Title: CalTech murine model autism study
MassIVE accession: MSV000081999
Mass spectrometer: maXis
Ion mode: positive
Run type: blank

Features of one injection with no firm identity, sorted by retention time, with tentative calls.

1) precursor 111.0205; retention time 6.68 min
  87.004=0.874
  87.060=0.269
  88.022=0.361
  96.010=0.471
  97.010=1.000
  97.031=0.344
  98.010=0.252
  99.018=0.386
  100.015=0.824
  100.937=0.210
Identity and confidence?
Tentative composition C2H8O3P+. This scan alone may not settle the call. Much of the strong signal is not assigned to this ion.

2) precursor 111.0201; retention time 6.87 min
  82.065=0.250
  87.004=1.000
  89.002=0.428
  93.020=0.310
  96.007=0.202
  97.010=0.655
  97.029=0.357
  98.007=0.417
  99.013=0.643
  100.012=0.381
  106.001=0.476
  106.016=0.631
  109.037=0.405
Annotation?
Tentative composition C2H8O3P+. This scan alone may not settle the call. Much of the strong signal is not assigned to this ion.

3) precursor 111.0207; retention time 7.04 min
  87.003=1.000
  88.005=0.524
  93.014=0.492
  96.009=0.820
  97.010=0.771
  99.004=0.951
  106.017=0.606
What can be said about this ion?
Tentative composition C2H8O3P+. This scan alone may not settle the call. Much of the strong signal is not assigned to this ion.

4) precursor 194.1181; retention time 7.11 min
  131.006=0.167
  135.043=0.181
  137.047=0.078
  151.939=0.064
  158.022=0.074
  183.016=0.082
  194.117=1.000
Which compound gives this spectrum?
Tentative composition C11H16NO2+.

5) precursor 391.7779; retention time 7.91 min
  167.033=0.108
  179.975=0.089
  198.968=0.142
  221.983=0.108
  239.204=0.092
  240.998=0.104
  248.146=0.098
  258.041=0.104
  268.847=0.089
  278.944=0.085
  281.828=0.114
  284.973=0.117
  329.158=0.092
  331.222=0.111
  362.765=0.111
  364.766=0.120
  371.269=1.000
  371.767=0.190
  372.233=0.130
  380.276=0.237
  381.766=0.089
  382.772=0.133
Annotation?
Mass differences fit HCN to 364.766.

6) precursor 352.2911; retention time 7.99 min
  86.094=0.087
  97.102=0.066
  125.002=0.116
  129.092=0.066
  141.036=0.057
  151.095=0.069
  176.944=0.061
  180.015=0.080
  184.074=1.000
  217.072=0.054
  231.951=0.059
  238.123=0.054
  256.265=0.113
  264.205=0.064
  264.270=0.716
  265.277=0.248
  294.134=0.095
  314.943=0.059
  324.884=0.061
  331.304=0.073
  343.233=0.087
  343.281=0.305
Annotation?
Unknown.

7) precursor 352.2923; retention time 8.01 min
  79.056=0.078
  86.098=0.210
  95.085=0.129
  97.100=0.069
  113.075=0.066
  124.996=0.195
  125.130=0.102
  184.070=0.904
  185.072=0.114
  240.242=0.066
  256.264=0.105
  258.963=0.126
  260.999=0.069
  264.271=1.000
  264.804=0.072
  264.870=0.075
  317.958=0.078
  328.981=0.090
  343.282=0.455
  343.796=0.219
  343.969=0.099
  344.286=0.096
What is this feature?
Unassigned.

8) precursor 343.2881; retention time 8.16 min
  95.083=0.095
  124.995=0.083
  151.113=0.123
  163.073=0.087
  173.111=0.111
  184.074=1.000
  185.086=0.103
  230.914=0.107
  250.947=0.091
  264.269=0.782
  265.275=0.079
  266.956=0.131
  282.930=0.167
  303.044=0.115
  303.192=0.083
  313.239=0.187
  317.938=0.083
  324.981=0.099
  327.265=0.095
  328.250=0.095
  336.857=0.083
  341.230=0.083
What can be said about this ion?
Unknown.

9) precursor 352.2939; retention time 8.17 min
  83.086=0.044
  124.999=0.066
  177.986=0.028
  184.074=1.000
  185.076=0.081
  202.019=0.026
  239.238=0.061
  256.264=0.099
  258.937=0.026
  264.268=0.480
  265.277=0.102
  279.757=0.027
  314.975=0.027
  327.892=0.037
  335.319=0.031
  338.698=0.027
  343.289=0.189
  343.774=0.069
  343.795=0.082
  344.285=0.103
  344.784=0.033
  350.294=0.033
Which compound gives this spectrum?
Formula candidates: C20H38N3O2+ 0.11.

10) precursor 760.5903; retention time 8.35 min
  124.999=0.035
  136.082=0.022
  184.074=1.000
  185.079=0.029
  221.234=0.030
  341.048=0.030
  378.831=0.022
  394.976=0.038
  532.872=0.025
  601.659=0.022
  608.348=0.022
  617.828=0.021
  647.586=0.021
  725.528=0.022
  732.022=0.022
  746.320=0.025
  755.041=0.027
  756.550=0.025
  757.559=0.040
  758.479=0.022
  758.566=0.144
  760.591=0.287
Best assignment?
Tentative composition C42H83NO8P+. Class: Glycerophospholipids. Estimated probability 0.74.

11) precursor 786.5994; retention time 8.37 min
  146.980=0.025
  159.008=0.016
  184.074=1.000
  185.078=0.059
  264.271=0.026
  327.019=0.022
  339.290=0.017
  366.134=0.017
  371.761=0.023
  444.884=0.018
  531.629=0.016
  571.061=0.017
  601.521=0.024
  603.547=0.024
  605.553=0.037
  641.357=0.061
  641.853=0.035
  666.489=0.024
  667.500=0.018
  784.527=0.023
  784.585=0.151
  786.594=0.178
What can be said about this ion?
Composition C44H85NO8P+; not identified further. Class: Glycerophospholipids. This scan alone may not settle the call. Estimated probability 0.97.

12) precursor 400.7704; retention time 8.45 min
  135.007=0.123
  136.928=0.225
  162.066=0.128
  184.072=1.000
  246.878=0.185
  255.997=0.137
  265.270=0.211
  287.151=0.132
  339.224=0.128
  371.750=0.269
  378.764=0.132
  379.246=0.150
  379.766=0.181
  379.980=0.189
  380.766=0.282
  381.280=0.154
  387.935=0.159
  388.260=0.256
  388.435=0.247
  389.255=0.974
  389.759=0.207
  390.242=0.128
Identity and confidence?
Mass differences fit HF to 380.766.

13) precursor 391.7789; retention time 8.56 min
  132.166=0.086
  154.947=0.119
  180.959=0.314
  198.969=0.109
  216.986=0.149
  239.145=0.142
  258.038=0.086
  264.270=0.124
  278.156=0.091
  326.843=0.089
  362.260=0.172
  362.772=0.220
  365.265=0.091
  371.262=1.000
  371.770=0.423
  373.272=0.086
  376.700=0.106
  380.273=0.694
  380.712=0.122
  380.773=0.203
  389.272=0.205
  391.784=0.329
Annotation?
Mass differences fit HF to 371.770.

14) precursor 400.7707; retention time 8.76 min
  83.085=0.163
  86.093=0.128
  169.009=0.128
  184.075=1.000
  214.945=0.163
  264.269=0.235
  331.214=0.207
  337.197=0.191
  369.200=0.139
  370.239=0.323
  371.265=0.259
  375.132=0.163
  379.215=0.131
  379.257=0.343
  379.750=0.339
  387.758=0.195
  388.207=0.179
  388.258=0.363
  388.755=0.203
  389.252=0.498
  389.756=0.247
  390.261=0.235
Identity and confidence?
Unknown.

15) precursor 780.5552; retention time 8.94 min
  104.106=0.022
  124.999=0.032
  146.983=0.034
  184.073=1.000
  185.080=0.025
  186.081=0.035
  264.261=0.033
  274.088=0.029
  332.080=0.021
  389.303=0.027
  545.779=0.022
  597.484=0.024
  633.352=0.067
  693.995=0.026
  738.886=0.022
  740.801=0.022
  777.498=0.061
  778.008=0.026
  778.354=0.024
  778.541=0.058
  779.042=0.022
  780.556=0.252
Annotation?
C44H79NO8P+; most likely C44H78NO8P as [M+H]+. No structure assigned. Class: Glycerophospholipids. Estimated probability 0.78.
Annotated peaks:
184.073: C5H15NO4P+
780.556: C44H79NO8P+ precursor
